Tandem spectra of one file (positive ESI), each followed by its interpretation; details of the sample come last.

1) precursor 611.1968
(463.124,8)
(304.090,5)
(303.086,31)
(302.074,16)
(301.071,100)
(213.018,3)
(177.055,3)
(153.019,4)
[M+H]+ of C28H34O15; probably Hesperidin, COc1ccc(C2CC(=O)c3c(O)cc(OC4OC(COC5OC(C)C(O)C(O)C5O)C(O)C(O)C4O)cc3O2)cc1O or a near isomer. Class: Flavonoids. Retention time: 246 s.
Chance of each structure for C28H34O15 [M+H]+: Hesperidin, COc1ccc(C2CC(=O)c3c(O)cc(OC4OC(COC5OC(C)C(O)C(O)C5O)C(O)C(O)C4O)cc3O2)cc1O 39%; Neohesperidin, COc1ccc(C2CC(=O)c3c(O)cc(OC4OC(CO)C(O)C(O)C4OC4OC(C)C(O)C(O)C4O)cc3O2)cc1O 11%; none of these 50%
Peaks: 301.071 C16H13O6+; 303.086 C16H15O6+; 463.124 C22H23O11+ (loss of C6H12O4)

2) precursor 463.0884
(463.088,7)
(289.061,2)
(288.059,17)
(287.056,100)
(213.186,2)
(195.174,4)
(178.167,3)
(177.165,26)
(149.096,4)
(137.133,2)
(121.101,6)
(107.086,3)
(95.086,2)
[M+H]+ of C21H18O12; probably Luteolin 7-glucuronide, O=C(O)C1OC(Oc2cc(O)c3c(=O)cc(-c4ccc(O)c(O)c4)oc3c2)C(O)C(O)C1O or a near isomer. Class: Flavonoids. Retention time: 253 s.
Chance of each structure: Scutellarein-7-glucuronide, O=C(O)C1OC(Oc2cc3oc(-c4ccc(O)cc4)cc(=O)c3c(O)c2O)C(O)C(O)C1O as [M+H]+ 30%; O=C(O)C1OC(Oc2cc3c(O)cc(O)cc3[o+]c2-c2ccc(O)c(O)c2)C(O)C(O)C1O as [M]+ 4%; Luteolin 7-glucuronide, O=C(O)C1OC(Oc2cc(O)c3c(=O)cc(-c4ccc(O)c(O)c4)oc3c2)C(O)C(O)C1O as [M+H]+ 4%; Isoscutellarein 8-o-glucuronide, O=C(O)C1OC(Oc2c(O)cc(O)c3c(=O)cc(-c4ccc(O)cc4)oc23)C(O)C(O)C1O as [M+H]+ 3%; none of these 59%
Peaks: 121.101 C9H13+; 287.056 C15H11O6+ (loss of C6H8O6); 463.088 C21H19O12+ precursor

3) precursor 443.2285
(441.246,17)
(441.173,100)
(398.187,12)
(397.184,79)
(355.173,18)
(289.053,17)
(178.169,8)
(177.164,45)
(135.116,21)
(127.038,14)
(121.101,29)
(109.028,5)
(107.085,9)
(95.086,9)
The ion is C22H35O9+. A better scan would help confirm this. Retention time: 256 s.

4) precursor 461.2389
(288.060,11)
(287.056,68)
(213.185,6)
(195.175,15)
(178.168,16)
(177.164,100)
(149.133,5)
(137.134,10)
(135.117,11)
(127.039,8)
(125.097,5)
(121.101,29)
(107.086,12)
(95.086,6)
C22H37O10+; most likely C22H36O10 as [M+H]+. No structure assigned. Retention time: 257 s.
Peaks: 95.086 C7H11+; 107.086 C8H11+; 121.101 C9H13+; 125.097 C8H13O+; 127.039 C6H7O3+; 135.117 C10H15+; 137.134 C10H17+; 149.133 C11H17+; 177.164 C13H21+; 195.175 C13H23O+; 213.185 C13H25O2+

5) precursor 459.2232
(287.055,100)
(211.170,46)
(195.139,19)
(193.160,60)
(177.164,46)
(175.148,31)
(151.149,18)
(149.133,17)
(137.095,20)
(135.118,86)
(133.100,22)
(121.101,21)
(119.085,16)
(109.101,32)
C22H35O10+; most likely C22H34O10 as [M+H]+. No structure assigned. Retention time: 259 s.
Chance of each structure for C22H34O10 [M+H]+: CC1=CC(=O)CC(C)(C)C1CCC(C)OC1OC(COC(=O)CC(=O)O)C(O)C(O)C1O 47%; none of these 53%
Peaks: 109.101 C8H13+; 119.085 C9H11+; 121.101 C9H13+; 135.118 C10H15+; 149.133 C11H17+; 151.149 C11H19+; 175.148 C13H19+; 177.164 C13H21+; 193.160 C13H21O+; 195.139 C12H19O2+; 211.170 C13H23O2+

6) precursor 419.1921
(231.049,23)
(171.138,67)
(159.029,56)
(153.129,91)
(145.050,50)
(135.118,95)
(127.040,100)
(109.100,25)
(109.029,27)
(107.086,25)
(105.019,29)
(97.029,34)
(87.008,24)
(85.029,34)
C19H31O10+; most likely C19H30O10 as [M+H]+. No structure assigned. Retention time: 262 s.
Chance of each structure for C19H30O10 [M+H]+: CC(C)C1=CC(OC2OC(COC(=O)CC(=O)O)C(O)C(O)C2O)C(C)(O)CC1 13%; CC(C)C1=C(OC2OC(COC(=O)CC(=O)O)C(O)C(O)C2O)CC(C)(O)CC1 5%; none of these 82%
Peaks: 85.029 C4H5O2+; 87.008 C3H3O3+; 97.029 C5H5O2+; 105.019 C3H5O4+; 107.086 C8H11+; 109.029 C6H5O2+; 127.040 C6H7O3+; 135.118 C10H15+; 145.050 C6H9O4+; 153.129 C10H17O+; 159.029 C6H7O5+; 171.138 C10H19O2+

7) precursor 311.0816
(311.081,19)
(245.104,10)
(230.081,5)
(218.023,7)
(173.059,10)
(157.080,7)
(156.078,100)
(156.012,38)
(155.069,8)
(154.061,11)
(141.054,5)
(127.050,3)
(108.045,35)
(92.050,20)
Likely Sulfadimethoxine, COc1cc(NS(=O)(=O)c2ccc(N)cc2)nc(OC)n1 (C12H14N4O4S, [M+H]+). Class: Benzene and substituted derivatives. Retention time: 263 s.
Chance of each structure for C12H14N4O4S [M+H]+: Sulfadimethoxine, COc1cc(NS(=O)(=O)c2ccc(N)cc2)nc(OC)n1 79%; sulphamoprine, COc1cc(OC)nc(NS(=O)(=O)c2ccc(N)cc2)n1 9%; Sulfadoxine, COc1ncnc(NS(=O)(=O)c2ccc(N)cc2)c1OC 5%; none of these 7%
Peaks: 92.050 C6H6N+ (piece *c1ccc(N)cc1); 108.045 C6H6NO+; 154.061 C6H8N3O2+ (piece *Nc1cc(OC)nc(OC)n1); 156.012 C6H6NO2S+ (piece *S(=O)(=O)c1ccc(N)cc1); 156.078 C6H10N3O2+ (piece *Nc1cc(OC)nc(OC)n1); 218.023 C6H8N3O4S+ (piece *S(=O)(=O)Nc1cc(OC)nc(OC)n1); 245.104 C12H13N4O2+ (loss of H2O2S); 311.081 C12H15N4O4S+ precursor

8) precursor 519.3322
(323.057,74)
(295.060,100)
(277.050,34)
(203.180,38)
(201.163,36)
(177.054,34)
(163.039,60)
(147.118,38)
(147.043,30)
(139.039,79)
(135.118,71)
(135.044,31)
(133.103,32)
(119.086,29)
Best ion formula, uncertain: C30H47O7+. Retention time: 266 s.

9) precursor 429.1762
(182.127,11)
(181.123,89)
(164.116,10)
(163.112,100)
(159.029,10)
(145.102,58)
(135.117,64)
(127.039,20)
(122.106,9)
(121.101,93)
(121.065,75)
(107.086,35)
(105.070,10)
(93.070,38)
C20H29O10+; most likely C20H28O10 as [M+H]+. No structure assigned. Retention time: 266 s.
Peaks: 93.070 C7H9+; 105.070 C8H9+; 107.086 C8H11+; 121.065 C8H9O+; 121.101 C9H13+; 127.039 C6H7O3+; 135.117 C10H15+; 145.102 C11H13+; 159.029 C6H7O5+; 163.112 C11H15O+; 181.123 C11H17O2+

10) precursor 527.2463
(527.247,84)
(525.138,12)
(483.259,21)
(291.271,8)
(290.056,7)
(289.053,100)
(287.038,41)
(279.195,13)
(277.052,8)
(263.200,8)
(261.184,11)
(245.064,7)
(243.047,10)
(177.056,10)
C24H40NaO11+; most likely C24H40O11 as [M+Na]+. No structure assigned. Retention time: 267 s.
Peaks: 177.056 C10H9O3+; 243.047 C8H12NaO7+; 245.064 C8H14NaO7+; 261.184 C15H26NaO2+; 263.200 C15H28NaO2+; 279.195 C15H28NaO3+; 287.038 C9H12NaO9+; 289.053 C9H14NaO9+; 483.259 C23H40NaO9+ (loss of CO2)

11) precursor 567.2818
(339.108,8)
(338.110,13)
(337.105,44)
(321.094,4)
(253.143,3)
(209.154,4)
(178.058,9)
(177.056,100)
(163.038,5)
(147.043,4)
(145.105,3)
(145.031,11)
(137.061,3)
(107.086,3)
Best ion formula, uncertain: C29H43O11+. Retention time: 284 s.
Peaks: 177.056 C10H9O3+; 209.154 C13H21O2+

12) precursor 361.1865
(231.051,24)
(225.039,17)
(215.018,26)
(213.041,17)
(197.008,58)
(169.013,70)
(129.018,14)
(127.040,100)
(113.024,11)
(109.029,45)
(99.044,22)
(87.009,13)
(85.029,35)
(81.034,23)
C17H29O8+; most likely C17H28O8 as [M+H]+. No structure assigned. Retention time: 297 s.
Peaks: 81.034 C5H5O+; 85.029 C4H5O2+; 87.009 C3H3O3+; 99.044 C5H7O2+; 109.029 C6H5O2+; 113.024 C5H5O3+; 127.040 C6H7O3+; 129.018 C5H5O4+; 169.013 C7H5O5+ (loss of C10H24O3); 197.008 C8H5O6+ (loss of C9H24O2); 231.051 C9H11O7+ (loss of C8H18O)

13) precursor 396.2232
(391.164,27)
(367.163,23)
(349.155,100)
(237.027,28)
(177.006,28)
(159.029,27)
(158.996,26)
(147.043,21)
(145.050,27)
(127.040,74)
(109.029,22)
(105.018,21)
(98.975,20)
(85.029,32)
C17H34NO9+; most likely C17H30O9 as [M+NH4]+. No structure assigned. Some main peaks are unassigned, so the spectrum may be mixed. Retention time: 297 s.

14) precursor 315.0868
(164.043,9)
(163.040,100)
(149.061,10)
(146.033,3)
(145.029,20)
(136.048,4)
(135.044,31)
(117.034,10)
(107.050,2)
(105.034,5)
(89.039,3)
C17H15O6+; most likely C17H14O6 as [M+H]+. No structure assigned. Retention time: 301 s.
Chance of each structure for C17H14O6 [M+H]+: 3,4-Dihydroxycinnamoyl-(Z)-2-(3,4-dihydroxyphenyl)ethenol, O=C(C=Cc1ccc(O)c(O)c1)OC=Cc1ccc(O)c(O)c1 27%; O=C(C=Cc1ccc(O)c(O)c1)Cc1ccc(O)cc1C(=O)O 6%; O=C(C=Cc1ccc(O)c(O)c1)OC=Cc1cc(O)cc(O)c1 4%; none of these 63%
Peaks: 105.034 C7H5O+; 117.034 C8H5O+ (loss of C9H10O5); 135.044 C8H7O2+ (loss of C9H8O4); 145.029 C9H5O2+ (loss of C8H10O4); 163.040 C9H7O3+ (loss of C8H8O3)

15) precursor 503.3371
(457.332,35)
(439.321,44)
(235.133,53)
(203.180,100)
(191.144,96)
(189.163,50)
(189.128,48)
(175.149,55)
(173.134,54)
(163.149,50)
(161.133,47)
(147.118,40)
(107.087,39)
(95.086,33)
[M+H]+ of C30H46O6; best candidate, uncertain: Medicagenic acid, CC1(C)CCC2(C(=O)O)CCC3(C)C(=CCC4C5(C)CC(O)C(O)C(C)(C(=O)O)C5CCC43C)C2C1. Class: Prenol lipids. Retention time: 303 s.
Chance of each structure for C30H46O6 [M+H]+: Medicagenic acid, CC1(C)CCC2(C(=O)O)CCC3(C)C(=CCC4C5(C)CC(O)C(O)C(C)(C(=O)O)C5CCC43C)C2C1 68%; none of these 32%
Peaks: 95.086 C7H11+; 147.118 C11H15+; 161.133 C12H17+; 163.149 C12H19+; 175.149 C13H19+; 189.128 C13H17O+; 189.163 C14H21+; 191.144 C13H19O+; 203.180 C15H23+; 235.133 C14H19O3+; 439.321 C29H43O3+ (loss of CH2O2 + H2O); 457.332 C29H45O4+ (loss of CH2O2)

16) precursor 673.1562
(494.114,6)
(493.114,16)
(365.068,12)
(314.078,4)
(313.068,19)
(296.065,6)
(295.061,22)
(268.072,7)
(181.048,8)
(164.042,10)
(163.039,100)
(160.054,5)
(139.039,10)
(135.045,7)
Best ion formula, uncertain: C35H29O14+. A better scan would help confirm this. Retention time: 318 s.
Peaks: 135.045 C8H7O2+; 139.039 C7H7O3+; 163.039 C9H7O3+; 295.061 C17H11O5+; 365.068 C20H13O7+; 493.114 C26H21O10+ (loss of C9H8O4)

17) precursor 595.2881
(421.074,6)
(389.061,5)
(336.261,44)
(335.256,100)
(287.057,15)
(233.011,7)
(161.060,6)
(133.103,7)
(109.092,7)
Best ion formula, uncertain: C27H48O12P+. Another ion of the same compound would help confirm this. Retention time: 374 s.

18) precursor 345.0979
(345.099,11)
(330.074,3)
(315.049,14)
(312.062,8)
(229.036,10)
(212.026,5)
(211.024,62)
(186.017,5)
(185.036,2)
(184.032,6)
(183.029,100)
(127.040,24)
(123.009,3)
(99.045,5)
C18H17O7+; most likely C18H16O7 as [M+H]+. No structure assigned. Retention time: 378 s.
Peaks: 99.045 C5H7O2+; 127.040 C6H7O3+; 183.029 C8H7O5+ (loss of C10H10O2); 211.024 C9H7O6+ (loss of C9H10O); 229.036 C9H9O7+ (loss of C9H8); 345.099 C18H17O7+ precursor

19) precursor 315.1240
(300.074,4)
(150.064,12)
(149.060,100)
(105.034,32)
[M+H]+ of C18H18O5; probably Diethylene glycol dibenzoate, O=C(OCCOCCOC(=O)c1ccccc1)c1ccccc1 or a near isomer. Retention time: 393 s.
Chance of each structure for C18H18O5 [M+H]+: Diethylene glycol dibenzoate, O=C(OCCOCCOC(=O)c1ccccc1)c1ccccc1 42%; none of these 58%
Peaks: 105.034 C7H5O+; 149.060 C9H9O2+ (loss of C9H10O3)

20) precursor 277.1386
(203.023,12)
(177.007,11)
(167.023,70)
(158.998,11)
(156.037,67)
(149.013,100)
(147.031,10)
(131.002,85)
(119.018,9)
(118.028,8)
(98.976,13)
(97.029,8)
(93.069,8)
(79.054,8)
Reads as calcium adduct ion (CaC11H27NO2S+). Retention time: 407 s.

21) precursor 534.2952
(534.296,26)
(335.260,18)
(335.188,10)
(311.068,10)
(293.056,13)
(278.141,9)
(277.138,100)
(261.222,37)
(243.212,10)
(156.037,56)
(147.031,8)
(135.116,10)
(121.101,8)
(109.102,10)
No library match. No formula scored well. Small ions: 121.101 C9H13+. Retention time: 408 s.

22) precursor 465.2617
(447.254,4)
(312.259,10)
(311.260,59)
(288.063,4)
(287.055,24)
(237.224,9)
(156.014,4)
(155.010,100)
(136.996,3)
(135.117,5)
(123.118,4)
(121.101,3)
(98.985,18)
Tentatively the lipid LPG 16:1 (C22H43O9P, [M+H-H2O]+). Retention time: 414 s.
Peaks: 135.117 C10H15+; 155.010 C3H8O5P+; 311.260 C19H35O3+ (loss of C3H7O5P); 447.254 C22H40O7P+ (loss of H2O)

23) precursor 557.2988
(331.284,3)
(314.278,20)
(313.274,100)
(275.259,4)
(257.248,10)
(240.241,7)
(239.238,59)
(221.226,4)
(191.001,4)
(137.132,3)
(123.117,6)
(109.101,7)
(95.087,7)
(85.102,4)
Tentatively the lipid SQMG 16:0 (C25H48O11S, [M+H]+). Retention time: 415 s.
Peaks: 109.101 C8H13+; 123.117 C9H15+; 191.001 C6H7O5S+; 239.238 C16H31O+; 257.248 C16H33O2+; 313.274 C19H37O3+

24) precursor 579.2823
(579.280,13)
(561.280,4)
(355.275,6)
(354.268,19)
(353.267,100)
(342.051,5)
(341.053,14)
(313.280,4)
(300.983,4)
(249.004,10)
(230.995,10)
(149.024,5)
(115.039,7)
Probably SQMG 16:0, C25H48O11S, as [M+Na]+. Retention time: 417 s.
Peaks: 115.039 C5H7O3+; 149.024 C8H5O3+; 341.053 C9H18NaO10S+; 353.267 C19H38NaO4+; 579.280 C25H48NaO11S+ precursor

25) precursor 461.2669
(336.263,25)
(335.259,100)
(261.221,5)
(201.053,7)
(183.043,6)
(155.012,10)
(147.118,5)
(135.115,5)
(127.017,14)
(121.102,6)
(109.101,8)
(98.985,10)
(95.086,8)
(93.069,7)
[M+H]+ of C23H41O7P; a weak lead is CCC=CCC=CCC=CCCCCCCCC(=O)OCC(O)COP(=O)(O)OCC or something close to it. Class: Glycerophospholipids. A better scan would help confirm this. Retention time: 427 s.
Chance of each structure for C23H41O7P [M+H]+: CCC=CCC=CCC=CCCCCCCCC(=O)OCC(O)COP(=O)(O)OCC 39%; CCC=CCC=CCC=CCCCCCCCC(=O)OC(CO)COP(=O)(O)OCC (in silico) 3%; none of these 58%
Peaks: 95.086 C7H11+; 98.985 H4O4P+; 109.101 C8H13+; 121.102 C9H13+; 127.017 C2H8O4P+; 147.118 C11H15+; 155.012 C3H8O5P+; 201.053 C5H14O6P+; 261.221 C18H29O+; 335.259 C21H35O3+ (loss of C2H7O4P)

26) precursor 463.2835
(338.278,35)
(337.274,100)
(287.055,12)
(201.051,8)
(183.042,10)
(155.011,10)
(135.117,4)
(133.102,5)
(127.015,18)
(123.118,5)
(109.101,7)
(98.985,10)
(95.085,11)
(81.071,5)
[M+H]+ of C23H43O7P; a weak lead is CCCCCC=CCC=CCCCCCCCC(=O)OCC(O)COP(=O)(O)OCC or something close to it. Class: Glycerophospholipids. Retention time: 451 s.
Chance of each structure for C23H43O7P [M+H]+: CCCCCC=CCC=CCCCCCCCC(=O)OCC(O)COP(=O)(O)OCC 41%; CCCCCC=CCC=CCCCCCCCC(=O)OC(CO)COP(=O)(O)OCC (in silico) 5%; none of these 54%
Peaks: 81.071 C6H9+; 95.085 C7H11+; 98.985 H4O4P+; 109.101 C8H13+; 123.118 C9H15+; 127.015 C2H8O4P+; 133.102 C10H13+; 135.117 C10H15+; 155.011 C3H8O5P+; 183.042 C5H12O5P+; 337.274 C21H37O3+ (loss of C2H7O4P)

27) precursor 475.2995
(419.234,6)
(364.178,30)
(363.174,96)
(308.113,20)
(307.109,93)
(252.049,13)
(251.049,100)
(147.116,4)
C28H44O4P+; most likely C28H43O4P as [M+H]+. No structure assigned. Class: Organic phosphoric acids and derivatives. Retention time: 506 s.
Chance of each structure for C28H43O4P [M+H]+: bis(2,4-ditert-butylphenyl) hydrogen phosphate, CC(C)(C)c1ccc(OP(=O)(O)Oc2ccc(C(C)(C)C)cc2C(C)(C)C)c(C(C)(C)C)c1 30%; bis(2,6-ditert-butylphenyl) hydrogen phosphate, CC(C)(C)c1cccc(C(C)(C)C)c1OP(=O)(O)Oc1c(C(C)(C)C)cccc1C(C)(C)C 7%; CC(C)(C)CC(C)(C)c1ccc(OP(=O)(O)Oc2ccc(C(C)(C)CC(C)(C)C)cc2)cc1 4%; bis(3,5-ditert-butylphenyl) hydrogen phosphate, CC(C)(C)c1cc(OP(=O)(O)Oc2cc(C(C)(C)C)cc(C(C)(C)C)c2)cc(C(C)(C)C)c1 3%; none of these 56%
Peaks: 147.116 C11H15+; 307.109 C16H20O4P+ (loss of C12H24); 363.174 C20H28O4P+ (loss of C8H16); 419.234 C24H36O4P+ (loss of C4H8)

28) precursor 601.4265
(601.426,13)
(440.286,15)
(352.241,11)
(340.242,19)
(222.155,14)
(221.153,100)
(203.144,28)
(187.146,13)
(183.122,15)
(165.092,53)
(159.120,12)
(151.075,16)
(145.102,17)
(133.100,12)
The ion is C40H57O4+. A better scan would help confirm this. Retention time: 556 s.

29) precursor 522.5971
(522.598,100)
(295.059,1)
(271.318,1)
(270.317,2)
Best ion formula, uncertain: C36H76N+. Class: Organonitrogen compounds. Retention time: 567 s.
Peaks: 270.317 C18H40N+; 522.598 C36H76N+ precursor

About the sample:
Source given for the study: food metagenome
Acquired on: maXis
Material: chocolate mint
Method: dilution 1x
Project: GFOP - subsets - Qemistree
Repository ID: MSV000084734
